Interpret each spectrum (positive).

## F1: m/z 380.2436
(57.020 20); (91.054 59) C7H7+; (99.081 42) C6H11O+; (135.117 50) C10H15+; (153.127 39) C10H17O+; (155.034 29) C7H7O4+; (170.222 25); (207.029 33) C10H7O5+ (C11H27N lost); (212.164 114) C12H22NO2+ (C9H12O3 lost); (230.175 424) C12H24NO3+ (C9H10O2 lost); (231.178 56); (242.175 54) C13H24NO3+ (C8H10O2 lost); (260.185 117) C13H26NO4+ (C8H8O lost); (306.941 28); (380.243 1000) precursor
Annotation?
Ion formula probably C21H34NO5+. A better scan would help confirm this. Retention time: 140 s.

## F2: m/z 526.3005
(73.029 65) C3H5O2+; (75.044 228) C3H7O2+; (85.029 61) C4H5O2+; (212.165 52) C12H22NO2+; (230.175 299) C12H24NO3+; (260.185 119) C13H26NO4+; (380.243 1000) C21H34NO5+ (C6H10O4 lost); (381.247 234); (526.300 244) precursor
Which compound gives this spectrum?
Ion formula probably C27H44NO9+. Another ion of the same compound would help confirm this. Retention time: 141 s.

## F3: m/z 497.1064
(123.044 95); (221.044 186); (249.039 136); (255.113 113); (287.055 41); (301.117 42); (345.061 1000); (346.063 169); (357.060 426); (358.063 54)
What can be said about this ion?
Formula candidates: C20H21N2O13+ (100% of fragment height). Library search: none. Retention time: 141 s.

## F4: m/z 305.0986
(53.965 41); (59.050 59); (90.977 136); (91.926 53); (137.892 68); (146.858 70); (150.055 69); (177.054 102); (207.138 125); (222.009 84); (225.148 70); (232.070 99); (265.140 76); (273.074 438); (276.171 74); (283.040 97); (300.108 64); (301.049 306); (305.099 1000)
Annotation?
Ion formula probably C14H18NaO6+. A better scan would help confirm this. Retention time: 142 s.

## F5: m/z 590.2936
(77.082 18); (87.072 23); (123.044 90) C7H7O2+; (137.023 20) C7H5O3+; (139.039 51) C7H7O3+; (140.069 36) C5H11NNaO2+; (174.220 20); (186.835 21); (187.057 29) C6H12NaO5+; (256.062 23); (287.054 37); (356.753 22); (366.205 37) C21H29NNaO3+; (440.226 125); (470.236 134); (590.294 1000) precursor
Annotation?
Ion formula probably C29H45NNaO10+. Another ion of the same compound would help confirm this. Retention time: 145 s.

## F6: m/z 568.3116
(57.034 77) C3H5O+; (73.029 66) C3H5O2+; (75.044 377) C3H7O2+; (85.029 62) C4H5O2+; (91.054 56) C7H7+; (94.065 53) C6H8N+; (194.154 58) C12H20NO+; (212.165 116) C12H22NO2+; (224.165 80) C13H22NO2+; (242.175 80) C13H24NO3+; (272.185 129) C14H26NO4+; (302.195 71) C15H28NO5+; (344.223 50) C21H30NO3+; (422.254 1000) C23H36NO6+ (C6H10O4 lost); (423.257 284); (568.311 152) precursor
Best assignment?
Ion formula probably C29H46NO10+. Retention time: 145 s.

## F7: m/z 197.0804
(67.055 181) C5H7+ (C5H6O4 lost); (81.070 93) C6H9+ (C4H4O4 lost); (91.054 468) C7H7+ (C3H6O4 lost); (93.070 651) C7H9+ (C3H4O4 lost); (105.070 159) C8H9+ (C2H4O4 lost); (107.086 398) C8H11+ (C2H2O4 lost); (109.065 174) C7H9O+ (C3H4O3 lost); (113.964 332); (131.974 91); (133.101 568); (135.117 416); (137.060 100) C8H9O2+ (C2H4O2 lost); (137.096 154); (140.047 437) C7H8O3+•; (151.112 178); (155.070 1000) C8H11O3+ (C2H2O lost); (161.096 242); (174.985 404); (178.058 380); (178.122 224); (179.107 767); (197.081 235) precursor
Identity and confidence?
C10H13O4+; most likely C10H12O4 as [M+H]+. No structure assigned. Retention time: 146 s.

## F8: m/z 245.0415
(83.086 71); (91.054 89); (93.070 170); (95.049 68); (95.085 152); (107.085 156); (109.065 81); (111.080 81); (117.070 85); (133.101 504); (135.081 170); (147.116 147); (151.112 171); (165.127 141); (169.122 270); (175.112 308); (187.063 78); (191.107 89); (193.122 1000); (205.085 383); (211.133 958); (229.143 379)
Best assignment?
Composition C11H10NaO5+; not identified further. Another ion of the same compound would help confirm this. Much of the strong signal is not assigned to this ion. Retention time: 147 s.

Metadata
Species: Mus musculus
Mass spectrometer: Q Exactive
Study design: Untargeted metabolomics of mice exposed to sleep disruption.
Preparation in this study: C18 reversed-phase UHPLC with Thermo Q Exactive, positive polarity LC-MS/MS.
Strain: C57BL/6N
Method: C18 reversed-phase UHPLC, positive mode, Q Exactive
Treatment: sleep disruption (group not specified)
Title: ONR MouseStudy
